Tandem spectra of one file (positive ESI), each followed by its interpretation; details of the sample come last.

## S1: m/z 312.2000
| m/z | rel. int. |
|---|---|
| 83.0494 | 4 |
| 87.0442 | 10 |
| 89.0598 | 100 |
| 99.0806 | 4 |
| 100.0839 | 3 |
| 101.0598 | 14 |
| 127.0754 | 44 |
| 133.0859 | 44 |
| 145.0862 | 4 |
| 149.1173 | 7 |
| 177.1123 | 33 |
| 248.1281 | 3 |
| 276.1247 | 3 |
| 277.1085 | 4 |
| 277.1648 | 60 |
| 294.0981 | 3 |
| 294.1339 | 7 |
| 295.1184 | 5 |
By mass alone: 149.1173 C7H17O3+, 133.0859 C6H13O3+, 127.0754 C7H11O2+, 101.0598 C5H9O2+, 89.0598 C4H9O2+, 87.0442 C4H7O2+. Possible markers: 133.0859 (polyethylene glycol unit), 89.0598 (polyethylene glycol unit). It comes off at 247 s.

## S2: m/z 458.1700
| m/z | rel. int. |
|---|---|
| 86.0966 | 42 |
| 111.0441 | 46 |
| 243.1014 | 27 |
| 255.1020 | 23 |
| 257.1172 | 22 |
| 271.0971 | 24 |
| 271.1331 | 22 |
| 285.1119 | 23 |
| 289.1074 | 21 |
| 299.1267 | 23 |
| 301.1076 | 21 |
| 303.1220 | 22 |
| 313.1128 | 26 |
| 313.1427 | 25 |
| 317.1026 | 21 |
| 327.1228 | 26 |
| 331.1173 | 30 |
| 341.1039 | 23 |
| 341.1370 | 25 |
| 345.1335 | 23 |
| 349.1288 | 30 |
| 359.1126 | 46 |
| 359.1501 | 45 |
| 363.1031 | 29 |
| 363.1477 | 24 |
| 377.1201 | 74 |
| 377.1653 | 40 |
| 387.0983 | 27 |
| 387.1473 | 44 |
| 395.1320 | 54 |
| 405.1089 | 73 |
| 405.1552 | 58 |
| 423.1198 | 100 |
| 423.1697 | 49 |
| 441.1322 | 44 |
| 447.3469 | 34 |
By mass alone: 111.0441 C6H7O2+, 86.0966 C5H12N+. Possible markers: 86.0966 (leucine or isoleucine immonium). It comes off at 241 s.

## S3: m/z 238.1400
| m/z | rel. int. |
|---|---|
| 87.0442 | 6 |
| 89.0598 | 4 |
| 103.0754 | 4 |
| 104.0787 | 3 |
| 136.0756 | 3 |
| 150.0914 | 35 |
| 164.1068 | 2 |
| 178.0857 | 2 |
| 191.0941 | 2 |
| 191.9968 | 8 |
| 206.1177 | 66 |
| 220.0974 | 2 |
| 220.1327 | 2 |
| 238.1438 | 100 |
By mass alone: 103.0754 C5H11O2+, 89.0598 C4H9O2+, 87.0442 C4H7O2+. It comes off at 236 s.

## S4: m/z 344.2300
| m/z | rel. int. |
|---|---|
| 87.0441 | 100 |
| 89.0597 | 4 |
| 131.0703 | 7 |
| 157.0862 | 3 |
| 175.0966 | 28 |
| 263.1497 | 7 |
By mass alone: 131.0703 C6H11O3+, 87.0441 C4H7O2+. It comes off at 240 s.

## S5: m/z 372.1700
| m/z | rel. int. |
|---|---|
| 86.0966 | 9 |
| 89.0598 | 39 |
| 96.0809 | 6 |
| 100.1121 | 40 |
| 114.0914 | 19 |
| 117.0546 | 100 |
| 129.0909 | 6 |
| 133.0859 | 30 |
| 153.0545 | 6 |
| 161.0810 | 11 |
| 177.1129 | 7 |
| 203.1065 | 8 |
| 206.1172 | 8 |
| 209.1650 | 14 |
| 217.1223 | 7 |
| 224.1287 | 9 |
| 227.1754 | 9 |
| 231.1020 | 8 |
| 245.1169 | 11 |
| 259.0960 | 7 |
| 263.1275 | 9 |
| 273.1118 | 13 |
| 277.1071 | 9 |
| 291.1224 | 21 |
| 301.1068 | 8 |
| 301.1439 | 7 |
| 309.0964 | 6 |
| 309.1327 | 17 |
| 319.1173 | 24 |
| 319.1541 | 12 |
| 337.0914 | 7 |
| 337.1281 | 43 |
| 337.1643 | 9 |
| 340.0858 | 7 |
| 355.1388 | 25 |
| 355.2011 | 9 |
Likely metal adduct ion. A better scan would help confirm this. It comes off at 247 s.

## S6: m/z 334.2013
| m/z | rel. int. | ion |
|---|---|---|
| 86.0965 | 1 | C5H12N+ |
| 124.1123 | 1 |  |
| 174.0914 | 29 | C11H12NO+ |
| 176.1437 | 1 |  |
| 190.1586 | 1 |  |
| 193.0862 | 1 |  |
| 235.0972 | 1 |  |
| 239.0910 | 1 |  |
| 253.1061 | 2 |  |
| 271.1185 | 1 |  |
| 281.1021 | 2 |  |
| 288.1960 | 1 |  |
| 299.1123 | 2 |  |
| 316.1264 | 1 |  |
| 316.1580 | 1 |  |
| 316.1915 | 11 | C19H26NO3+ |
| 317.1497 | 1 |  |
| 334.2018 | 100 | C19H28NO4+ precursor |
Ion C19H28NO4+, likely [M+H]+ of C19H27NO4; structure open. It comes off at 240 s.

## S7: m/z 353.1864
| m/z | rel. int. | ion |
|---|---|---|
| 114.0915 | 3 |  |
| 289.1077 | 2 |  |
| 293.1651 | 12 | C19H21N2O+ |
| 309.1958 | 75 | C20H25N2O+ |
| 335.1161 | 2 |  |
| 353.1859 | 100 | C21H25N2O3+ precursor |
Ion C21H25N2O3+, likely [M+H]+ of C21H24N2O3; structure open. A better scan would help confirm this. It comes off at 238 s.

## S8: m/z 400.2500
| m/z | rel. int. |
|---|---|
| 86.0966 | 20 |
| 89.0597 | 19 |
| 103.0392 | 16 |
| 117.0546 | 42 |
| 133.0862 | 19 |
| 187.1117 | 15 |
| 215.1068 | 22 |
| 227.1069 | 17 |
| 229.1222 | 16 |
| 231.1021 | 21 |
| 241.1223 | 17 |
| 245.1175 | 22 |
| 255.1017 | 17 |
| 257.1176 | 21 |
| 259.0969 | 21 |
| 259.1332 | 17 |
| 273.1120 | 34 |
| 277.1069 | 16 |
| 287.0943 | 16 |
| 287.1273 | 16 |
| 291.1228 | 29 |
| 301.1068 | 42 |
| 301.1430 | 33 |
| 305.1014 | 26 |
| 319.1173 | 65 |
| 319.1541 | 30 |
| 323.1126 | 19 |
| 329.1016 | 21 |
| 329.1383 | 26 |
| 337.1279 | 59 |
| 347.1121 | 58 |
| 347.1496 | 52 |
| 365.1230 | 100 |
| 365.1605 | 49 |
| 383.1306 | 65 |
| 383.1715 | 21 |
By mass alone: 133.0862 C6H13O3+, 117.0546 C5H9O3+, 103.0392 C4H7O3+, 89.0597 C4H9O2+, 86.0966 C5H12N+. Possible markers: 133.0862 (polyethylene glycol unit), 89.0597 (polyethylene glycol unit), 86.0966 (leucine or isoleucine immonium). It comes off at 246 s.

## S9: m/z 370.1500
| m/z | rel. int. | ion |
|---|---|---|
| 120.0807 | 17 |  |
| 143.0703 | 20 | C7H11O3+ |
| 157.1008 | 16 | C12H13+ |
| 189.0913 | 18 | C12H13O2+ |
| 199.1126 | 18 | C14H15O+ |
| 201.0914 | 18 | C13H13O2+ |
| 203.1067 | 16 | C13H15O2+ |
| 215.1064 | 20 | C14H15O2+ |
| 217.1222 | 17 | C14H17O2+ |
| 219.1021 | 16 | C13H15O3+ |
| 229.1218 | 21 | C15H17O2+ |
| 243.1017 | 24 | C15H15O3+ |
| 243.1380 | 20 | C16H19O2+ |
| 245.1167 | 24 | C15H17O3+ |
| 247.0967 | 17 | C14H15O4+ |
| 261.1127 | 30 | C15H17O4+ |
| 271.0990 | 27 |  |
| 271.1321 | 35 |  |
| 278.1036 | 16 |  |
| 289.1073 | 52 | C16H17O5+ |
| 289.1433 | 43 |  |
| 299.1276 | 23 |  |
| 306.1341 | 18 | C16H20NO5+ |
| 307.1182 | 59 | C16H19O6+ |
| 307.1545 | 25 |  |
| 310.8911 | 16 |  |
| 317.1021 | 44 | C17H17O6+ |
| 317.1392 | 57 |  |
| 334.1322 | 20 |  |
| 335.1125 | 100 | C17H19O7+ |
| 335.1496 | 95 |  |
| 338.1223 | 26 |  |
| 352.1412 | 39 |  |
| 353.1241 | 81 | C17H21O8+ |
| 353.1613 | 54 |  |
| 370.1525 | 23 | C17H24NO8+ precursor |
Ion C17H24NO8+, likely [M+NH4]+ of C17H20O8; structure open. It comes off at 246 s.

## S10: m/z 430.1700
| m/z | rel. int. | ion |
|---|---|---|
| 86.0968 | 26 |  |
| 117.0546 | 33 | C5H9O3+ |
| 215.1071 | 20 | C14H15O2+ |
| 217.0864 | 17 | C13H13O3+ |
| 227.1074 | 16 | C15H15O2+ |
| 229.1225 | 17 | C15H17O2+ |
| 243.1021 | 26 |  |
| 245.1172 | 17 | C15H17O3+ |
| 257.1169 | 23 | C16H17O3+ |
| 259.1322 | 17 | C16H19O3+ |
| 261.1125 | 20 | C15H17O4+ |
| 271.0962 | 23 | C16H15O4+ |
| 275.1273 | 19 | C16H19O4+ |
| 285.1119 | 23 | C17H17O4+ |
| 287.1284 | 22 | C17H19O4+ |
| 289.1075 | 26 | C16H17O5+ |
| 303.1220 | 40 | C17H19O5+ |
| 307.1170 | 21 | C16H19O6+ |
| 313.1064 | 22 | C18H17O5+ |
| 313.1433 | 22 |  |
| 317.1021 | 28 | C17H17O6+ |
| 321.1334 | 28 | C17H21O6+ |
| 331.1170 | 51 | C18H19O6+ |
| 331.1543 | 30 |  |
| 335.1123 | 28 | C17H19O7+ |
| 349.1281 | 84 | C18H21O7+ |
| 349.1647 | 17 |  |
| 359.1105 | 29 |  |
| 359.1501 | 27 |  |
| 367.1389 | 45 | C18H23O8+ |
| 370.7918 | 22 |  |
| 377.1226 | 80 | C19H21O8+ |
| 377.1611 | 37 |  |
| 395.1313 | 100 |  |
| 395.1718 | 22 |  |
| 413.1417 | 45 |  |
Composition C19H28NO10+; not identified further. It comes off at 248 s.

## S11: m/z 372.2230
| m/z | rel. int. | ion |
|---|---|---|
| 89.0597 | 30 | C4H9O2+ (piece *CCOCCO) |
| 117.0546 | 100 | C5H9O3+ |
| 133.0858 | 22 | C6H13O3+ (piece *CCOCCOCCO) |
| 161.0808 | 10 | C7H13O4+ |
| 177.1121 | 6 | C8H17O4+ (piece *CCOCCOCCOCCO) |
| 355.1964 | 10 | C15H31O9+ |
| 372.2209 | 3 | C15H34NO9+ precursor |
Likely COC(=O)COCCOCCOCCOCCOCCOCCO (C15H30O9, [M+NH4]+). Class: Carboxylic acids and derivatives. It comes off at 243 s.
Possible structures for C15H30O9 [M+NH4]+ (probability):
- COC(=O)COCCOCCOCCOCCOCCOCCO (0.73)
- O=C(O)CCOCCOCCOCCOCCOCCOCCO (0.05)
- other (0.22)

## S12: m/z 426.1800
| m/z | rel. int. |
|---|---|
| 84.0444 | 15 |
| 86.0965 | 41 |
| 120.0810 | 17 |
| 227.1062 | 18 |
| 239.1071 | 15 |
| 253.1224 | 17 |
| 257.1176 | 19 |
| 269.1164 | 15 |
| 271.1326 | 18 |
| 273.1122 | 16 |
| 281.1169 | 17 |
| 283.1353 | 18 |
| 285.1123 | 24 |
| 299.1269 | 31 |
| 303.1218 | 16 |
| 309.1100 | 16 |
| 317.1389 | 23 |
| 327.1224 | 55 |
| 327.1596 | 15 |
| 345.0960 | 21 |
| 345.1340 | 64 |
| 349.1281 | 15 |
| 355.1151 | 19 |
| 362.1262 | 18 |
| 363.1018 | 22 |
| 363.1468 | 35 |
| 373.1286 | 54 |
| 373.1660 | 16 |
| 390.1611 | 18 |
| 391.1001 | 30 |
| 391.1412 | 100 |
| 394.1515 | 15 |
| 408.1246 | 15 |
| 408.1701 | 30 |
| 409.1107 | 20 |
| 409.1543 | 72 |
Mass differences fit NH3 to 409.1543, H2O to 408.1701. By mass alone: 120.0810 C8H10N+, 86.0965 C5H12N+, 84.0444 C4H6NO+. Possible markers: 120.0810 (phenylalanine immonium), 86.0965 (leucine or isoleucine immonium). It comes off at 236 s.

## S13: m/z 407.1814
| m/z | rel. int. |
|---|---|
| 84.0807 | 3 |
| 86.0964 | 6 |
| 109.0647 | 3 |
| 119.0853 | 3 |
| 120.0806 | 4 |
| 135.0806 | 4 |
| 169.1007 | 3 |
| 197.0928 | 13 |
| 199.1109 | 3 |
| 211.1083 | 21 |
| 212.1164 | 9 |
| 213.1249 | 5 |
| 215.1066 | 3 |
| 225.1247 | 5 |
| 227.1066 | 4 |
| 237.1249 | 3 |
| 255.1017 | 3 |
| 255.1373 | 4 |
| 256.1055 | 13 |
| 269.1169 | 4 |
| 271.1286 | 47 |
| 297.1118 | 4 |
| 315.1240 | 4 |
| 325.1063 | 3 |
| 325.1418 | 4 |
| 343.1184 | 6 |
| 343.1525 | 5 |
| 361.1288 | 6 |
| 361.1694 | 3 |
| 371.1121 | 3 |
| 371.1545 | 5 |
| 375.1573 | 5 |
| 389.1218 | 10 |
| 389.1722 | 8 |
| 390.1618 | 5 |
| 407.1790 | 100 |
By mass alone: 169.1007 C13H13+, 135.0806 C9H11O+, 120.0806 C8H10N+, 119.0853 C9H11+, 109.0647 C7H9O+, 86.0964 C5H12N+, 84.0807 C5H10N+. It comes off at 245 s.

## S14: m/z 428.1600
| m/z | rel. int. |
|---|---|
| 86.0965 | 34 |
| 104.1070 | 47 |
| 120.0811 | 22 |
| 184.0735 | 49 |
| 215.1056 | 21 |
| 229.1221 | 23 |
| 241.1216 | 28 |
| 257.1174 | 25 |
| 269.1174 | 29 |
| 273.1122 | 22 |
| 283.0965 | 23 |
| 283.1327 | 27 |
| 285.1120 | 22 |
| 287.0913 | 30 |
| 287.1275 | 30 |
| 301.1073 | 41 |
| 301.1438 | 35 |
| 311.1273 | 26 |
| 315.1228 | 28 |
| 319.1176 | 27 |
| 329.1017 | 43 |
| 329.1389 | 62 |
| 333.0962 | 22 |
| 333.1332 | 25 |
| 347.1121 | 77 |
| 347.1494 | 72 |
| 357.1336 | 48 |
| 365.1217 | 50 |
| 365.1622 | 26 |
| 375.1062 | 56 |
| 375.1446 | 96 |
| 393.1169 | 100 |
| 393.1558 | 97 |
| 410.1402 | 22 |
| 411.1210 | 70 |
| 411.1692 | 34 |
Likely metal adduct ion. It comes off at 242 s.

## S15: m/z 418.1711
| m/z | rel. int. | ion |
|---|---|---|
| 86.0965 | 37 |  |
| 167.0710 | 18 | C9H11O3+ |
| 173.0958 | 19 | C12H13O+ |
| 175.0753 | 18 | C11H11O2+ |
| 185.0961 | 18 | C13H13O+ |
| 189.0911 | 18 | C12H13O2+ |
| 215.1070 | 18 | C14H15O2+ |
| 217.0858 | 21 | C13H13O3+ |
| 229.1222 | 18 | C15H17O2+ |
| 231.1007 | 23 |  |
| 235.0957 | 23 | C13H15O4+ |
| 245.0803 | 19 |  |
| 245.1166 | 19 | C15H17O3+ |
| 259.0957 | 29 | C15H15O4+ |
| 273.1118 | 32 | C16H17O4+ |
| 275.1278 | 19 | C16H19O4+ |
| 277.1068 | 29 | C15H17O5+ |
| 287.0912 | 24 | C16H15O5+ |
| 291.1224 | 39 | C16H19O5+ |
| 301.1067 | 30 | C17H17O5+ |
| 305.1018 | 37 | C16H17O6+ |
| 309.1323 | 19 |  |
| 319.1167 | 51 |  |
| 319.1539 | 25 |  |
| 323.1128 | 32 | C16H19O7+ |
| 333.0965 | 22 | C17H17O7+ |
| 337.1280 | 81 | C17H21O7+ |
| 347.1124 | 42 | C18H19O7+ |
| 347.1493 | 21 |  |
| 351.1065 | 30 | C17H19O8+ |
| 355.1383 | 38 | C17H23O8+ |
| 365.1228 | 88 | C18H21O8+ |
| 365.1607 | 26 |  |
| 369.1171 | 17 | C17H21O9+ |
| 383.1325 | 100 |  |
| 401.1365 | 23 |  |
Composition C18H28NO10+; not identified further. It comes off at 247 s.

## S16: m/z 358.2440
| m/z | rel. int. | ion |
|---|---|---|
| 86.0966 | 6 |  |
| 87.0442 | 4 | C4H7O2+ |
| 89.0598 | 72 | C4H9O2+ |
| 103.0754 | 100 | C5H11O2+ |
| 117.0549 | 3 |  |
| 133.0859 | 51 | C6H13O3+ |
| 147.1016 | 40 | C7H15O3+ |
| 173.0967 | 3 |  |
| 177.1125 | 14 | C8H17O4+ |
| 182.1179 | 3 |  |
| 187.1121 | 3 |  |
| 189.0908 | 5 | C12H13O2+ |
| 203.1062 | 3 |  |
| 217.0865 | 4 |  |
| 231.1018 | 6 |  |
| 233.1172 | 4 |  |
| 235.0965 | 4 |  |
| 249.1120 | 5 |  |
| 259.0966 | 6 |  |
| 259.1319 | 4 |  |
| 263.0915 | 4 |  |
| 277.1073 | 12 |  |
| 277.1433 | 5 |  |
| 287.1279 | 4 |  |
| 295.1176 | 9 |  |
| 305.1020 | 9 |  |
| 305.1385 | 9 |  |
| 323.1129 | 21 |  |
| 323.1492 | 9 |  |
| 323.2514 | 6 |  |
| 340.1410 | 5 |  |
| 341.1236 | 14 |  |
| 341.1604 | 3 |  |
| 341.2178 | 36 | C15H33O8+ |
| 341.2633 | 12 |  |
| 358.2397 | 25 | C15H36NO8+ precursor |
[M+NH4]+ of C15H32O8; a weak lead is COCCOCCOCCOCCOCCOCCOCCO or something close to it. Class: Organooxygen compounds. It comes off at 238 s.
Possible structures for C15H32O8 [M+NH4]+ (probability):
- COCCOCCOCCOCCOCCOCCOCCO (0.40)
- other (0.60)

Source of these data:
Source given for the study: environmental samples
MS platform: Q Exactive
Extract: solid-phase extraction (PPL)
Material: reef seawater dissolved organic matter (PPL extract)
Setting: coral reef, Moorea
Project: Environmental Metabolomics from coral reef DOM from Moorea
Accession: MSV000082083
